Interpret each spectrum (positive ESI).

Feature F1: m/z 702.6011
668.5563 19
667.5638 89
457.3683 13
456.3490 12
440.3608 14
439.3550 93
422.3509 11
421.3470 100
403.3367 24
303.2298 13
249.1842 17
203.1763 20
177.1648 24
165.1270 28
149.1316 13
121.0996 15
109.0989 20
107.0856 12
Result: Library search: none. No formula scored well. Precursor loses H2O + NH3 to 667.5638. Low-mass fragments fit 107.0856 C8H11+. It comes off at 1079 s.

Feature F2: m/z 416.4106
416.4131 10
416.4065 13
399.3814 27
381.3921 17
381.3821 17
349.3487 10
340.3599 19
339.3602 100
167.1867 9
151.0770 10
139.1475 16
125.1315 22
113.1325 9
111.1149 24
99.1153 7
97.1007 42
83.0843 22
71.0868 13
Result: Fragments: 399.3814 C25H51O3+, 139.1475 C10H19+, 125.1315 C9H17+, 97.1007 C7H13+. Ion formula probably C25H54NO3+. It comes off at 1080 s.

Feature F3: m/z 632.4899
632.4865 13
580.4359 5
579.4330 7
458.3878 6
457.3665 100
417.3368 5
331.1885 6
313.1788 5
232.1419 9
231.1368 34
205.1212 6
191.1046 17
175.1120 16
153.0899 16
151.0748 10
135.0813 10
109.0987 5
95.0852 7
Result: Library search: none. No formula scored well. Low-mass fragments fit 135.0813 C9H11O+, 95.0852 C7H11+. It comes off at 1085 s.

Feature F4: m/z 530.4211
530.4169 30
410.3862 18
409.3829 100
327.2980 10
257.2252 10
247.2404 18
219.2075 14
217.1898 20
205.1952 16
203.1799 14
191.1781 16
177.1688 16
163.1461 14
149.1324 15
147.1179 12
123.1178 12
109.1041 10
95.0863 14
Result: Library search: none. No formula scored well. Low-mass fragments fit 95.0863 C7H11+. It comes off at 1088 s.

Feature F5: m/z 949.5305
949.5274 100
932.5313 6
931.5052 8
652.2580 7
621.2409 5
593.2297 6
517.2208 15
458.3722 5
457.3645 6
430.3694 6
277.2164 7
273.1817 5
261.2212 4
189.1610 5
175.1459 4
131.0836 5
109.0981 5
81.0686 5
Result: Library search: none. No formula scored well. It comes off at 1090 s.

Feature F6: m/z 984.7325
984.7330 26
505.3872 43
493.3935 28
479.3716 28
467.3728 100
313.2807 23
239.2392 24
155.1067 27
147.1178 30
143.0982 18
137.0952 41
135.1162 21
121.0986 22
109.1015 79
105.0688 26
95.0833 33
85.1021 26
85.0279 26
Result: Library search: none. No formula scored well. Low-mass fragments fit 155.1067 C9H15O2+, 109.1015 C8H13+, 85.0279 C4H5O2+. It comes off at 1095 s.

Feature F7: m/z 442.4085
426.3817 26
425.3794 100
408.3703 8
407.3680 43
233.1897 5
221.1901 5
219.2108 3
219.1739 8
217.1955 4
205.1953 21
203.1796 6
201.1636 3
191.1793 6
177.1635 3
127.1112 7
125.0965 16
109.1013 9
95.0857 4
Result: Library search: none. No formula scored well. Low-mass fragments fit 125.0965 C8H13O+, 109.1013 C8H13+. It comes off at 1098 s.

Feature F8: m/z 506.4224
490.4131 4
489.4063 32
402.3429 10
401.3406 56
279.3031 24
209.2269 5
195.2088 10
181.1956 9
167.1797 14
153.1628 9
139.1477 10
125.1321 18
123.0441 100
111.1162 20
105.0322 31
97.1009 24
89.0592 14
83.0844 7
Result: Main product ions: 401.3406 C27H45O2+, 123.0441 C7H7O2+. Ion formula probably C31H56NO4+. It comes off at 1102 s.

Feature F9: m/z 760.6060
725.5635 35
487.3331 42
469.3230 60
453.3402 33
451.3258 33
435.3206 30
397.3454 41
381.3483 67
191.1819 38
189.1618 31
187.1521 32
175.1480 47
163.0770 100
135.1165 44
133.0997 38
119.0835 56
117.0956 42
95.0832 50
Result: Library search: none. No formula scored well. It comes off at 1103 s.

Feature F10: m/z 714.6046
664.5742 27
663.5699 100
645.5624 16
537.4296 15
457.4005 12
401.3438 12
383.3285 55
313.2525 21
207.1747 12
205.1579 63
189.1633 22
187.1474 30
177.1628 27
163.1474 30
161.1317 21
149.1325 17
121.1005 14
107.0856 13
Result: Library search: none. No formula scored well. Low-mass fragments fit 107.0856 C8H11+. It comes off at 1106 s.

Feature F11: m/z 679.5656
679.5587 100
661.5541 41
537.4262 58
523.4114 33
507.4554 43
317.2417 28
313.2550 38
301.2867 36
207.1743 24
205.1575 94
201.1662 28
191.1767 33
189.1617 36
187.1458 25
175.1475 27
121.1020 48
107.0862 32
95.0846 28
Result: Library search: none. No formula scored well. Precursor loses H2O to 661.5541. Low-mass fragments fit 107.0862 C8H11+, 95.0846 C7H11+. It comes off at 1108 s.

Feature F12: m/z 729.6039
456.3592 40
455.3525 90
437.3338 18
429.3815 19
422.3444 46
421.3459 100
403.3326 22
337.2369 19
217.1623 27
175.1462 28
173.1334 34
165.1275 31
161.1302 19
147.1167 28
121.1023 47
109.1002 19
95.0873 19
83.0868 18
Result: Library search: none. No formula scored well. Low-mass fragments fit 165.1275 C11H17O+. It comes off at 1108 s.

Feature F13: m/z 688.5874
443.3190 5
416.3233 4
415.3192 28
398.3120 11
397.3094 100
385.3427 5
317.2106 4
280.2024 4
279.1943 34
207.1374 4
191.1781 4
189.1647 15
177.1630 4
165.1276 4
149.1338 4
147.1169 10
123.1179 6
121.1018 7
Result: Assigned ions: 415.3192 C27H43O3+, 279.1943 C17H27O3+, 189.1647 C14H21+, 177.1630 C13H21+. Likely formula C43H74O5 ([M+NH4]+, ion C43H78NO5+). Some main peaks are unassigned, so the spectrum may be mixed. It comes off at 1110 s.

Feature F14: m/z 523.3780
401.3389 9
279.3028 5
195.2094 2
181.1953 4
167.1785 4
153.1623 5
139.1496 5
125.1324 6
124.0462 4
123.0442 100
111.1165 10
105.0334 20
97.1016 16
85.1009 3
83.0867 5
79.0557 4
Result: Main product ions: 123.0442 C7H7O2+, 105.0334 C7H5O+. Ion formula probably C34H51O4+. It comes off at 1116 s.

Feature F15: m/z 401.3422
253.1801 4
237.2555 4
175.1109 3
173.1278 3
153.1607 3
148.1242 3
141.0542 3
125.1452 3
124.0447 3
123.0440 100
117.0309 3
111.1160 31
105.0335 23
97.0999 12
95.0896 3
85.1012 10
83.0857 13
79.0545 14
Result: Assigned ions: 123.0440 C7H7O2+, 111.1160 C8H15+, 105.0335 C7H5O+, 79.0545 C6H7+. Likely formula C27H44O2 ([M+H]+, ion C27H45O2+). It comes off at 1117 s.
Structure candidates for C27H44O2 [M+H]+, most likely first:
- 0.15 [(E,7R,11R)-3,7,11,15-tetramethylhexadec-2-enyl] benzoate, CC(=CCOC(=O)c1ccccc1)CCCC(C)CCCC(C)CCCC(C)C
- 0.85 something else

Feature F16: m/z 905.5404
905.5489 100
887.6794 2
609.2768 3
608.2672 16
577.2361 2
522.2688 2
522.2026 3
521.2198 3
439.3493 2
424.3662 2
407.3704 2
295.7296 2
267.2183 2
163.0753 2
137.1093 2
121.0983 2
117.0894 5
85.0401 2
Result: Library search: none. No formula scored well. Low-mass fragments fit 85.0401 C3H5N2O+. It comes off at 1119 s.

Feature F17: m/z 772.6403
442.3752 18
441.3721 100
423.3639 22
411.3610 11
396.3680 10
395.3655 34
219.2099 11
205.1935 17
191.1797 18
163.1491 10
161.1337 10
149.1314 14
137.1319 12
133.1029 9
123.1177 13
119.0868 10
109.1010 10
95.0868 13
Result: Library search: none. No formula scored well. Low-mass fragments fit 137.1319 C10H17+, 109.1010 C8H13+. It comes off at 1124 s.

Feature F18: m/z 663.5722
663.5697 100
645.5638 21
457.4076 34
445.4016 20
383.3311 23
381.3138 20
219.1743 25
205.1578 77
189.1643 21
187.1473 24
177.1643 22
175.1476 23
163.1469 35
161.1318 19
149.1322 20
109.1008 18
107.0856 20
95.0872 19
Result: Fragment formulas: 383.3311 C27H43O+, 219.1743 C15H23O+, 205.1578 C14H21O+, 187.1473 C14H19+. Ion formula probably C45H75O3+. It comes off at 1127 s.

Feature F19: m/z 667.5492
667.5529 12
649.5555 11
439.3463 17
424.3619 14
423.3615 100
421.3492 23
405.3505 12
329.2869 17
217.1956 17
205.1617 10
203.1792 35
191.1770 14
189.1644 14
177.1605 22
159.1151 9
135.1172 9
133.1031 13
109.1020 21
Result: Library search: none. No formula scored well. Low-mass fragments fit 109.1020 C8H13+. It comes off at 1132 s.

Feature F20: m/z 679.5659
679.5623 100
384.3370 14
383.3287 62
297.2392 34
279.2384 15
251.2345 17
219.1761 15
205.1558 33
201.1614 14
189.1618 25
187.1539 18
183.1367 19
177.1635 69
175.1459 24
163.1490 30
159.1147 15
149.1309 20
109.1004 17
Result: Peaks explained: 383.3287 C27H43O+, 177.1635 C13H21+, 109.1004 C8H13+. Ion formula probably C45H75O4+. It comes off at 1134 s.

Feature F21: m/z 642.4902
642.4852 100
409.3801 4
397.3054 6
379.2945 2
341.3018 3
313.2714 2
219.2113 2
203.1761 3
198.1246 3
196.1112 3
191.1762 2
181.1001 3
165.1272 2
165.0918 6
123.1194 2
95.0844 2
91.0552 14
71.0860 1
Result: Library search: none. No formula scored well. Low-mass fragments fit 165.0918 C10H13O2+, 71.0860 C5H11+. It comes off at 1135 s.

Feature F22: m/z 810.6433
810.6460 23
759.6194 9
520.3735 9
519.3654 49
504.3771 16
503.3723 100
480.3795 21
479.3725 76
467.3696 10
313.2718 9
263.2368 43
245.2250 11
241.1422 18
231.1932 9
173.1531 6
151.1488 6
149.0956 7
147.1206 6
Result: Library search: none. No formula scored well. Low-mass fragments fit 151.1488 C11H19+. It comes off at 1135 s.

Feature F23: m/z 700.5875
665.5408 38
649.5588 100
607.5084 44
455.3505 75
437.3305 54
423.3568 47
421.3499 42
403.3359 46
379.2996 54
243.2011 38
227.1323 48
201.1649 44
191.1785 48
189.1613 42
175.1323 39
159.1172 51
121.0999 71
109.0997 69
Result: Peaks explained: 607.5084 C41H67O3+, 455.3505 C30H47O3+, 379.2996 C27H39O+, 191.1785 C14H23+, 175.1323 C9H19O3+, 159.1172 C12H15+. Ion formula probably C44H78NO5+. It comes off at 1140 s.

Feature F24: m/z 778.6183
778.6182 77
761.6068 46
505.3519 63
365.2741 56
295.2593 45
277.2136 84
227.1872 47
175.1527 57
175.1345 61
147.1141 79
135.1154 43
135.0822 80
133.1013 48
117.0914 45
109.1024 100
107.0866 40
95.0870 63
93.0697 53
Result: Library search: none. No formula scored well. Low-mass fragments fit 117.0914 C6H13O2+, 93.0697 C7H9+. It comes off at 1141 s.

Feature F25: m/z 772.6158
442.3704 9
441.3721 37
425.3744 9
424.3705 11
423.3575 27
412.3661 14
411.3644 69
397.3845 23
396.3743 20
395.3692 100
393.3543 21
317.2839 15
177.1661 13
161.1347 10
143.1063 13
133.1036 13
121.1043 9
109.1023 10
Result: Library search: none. No formula scored well. It comes off at 1141 s.

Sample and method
Source given for the study: eudicotyledons
Mass spectrometer: Maxis II q-TOF
Study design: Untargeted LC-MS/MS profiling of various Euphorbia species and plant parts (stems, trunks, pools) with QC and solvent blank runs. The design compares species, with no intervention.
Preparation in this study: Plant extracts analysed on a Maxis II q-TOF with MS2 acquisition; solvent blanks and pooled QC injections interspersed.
Study: Various plant parts
Tags: Euphorbia, LC-MS
Accession: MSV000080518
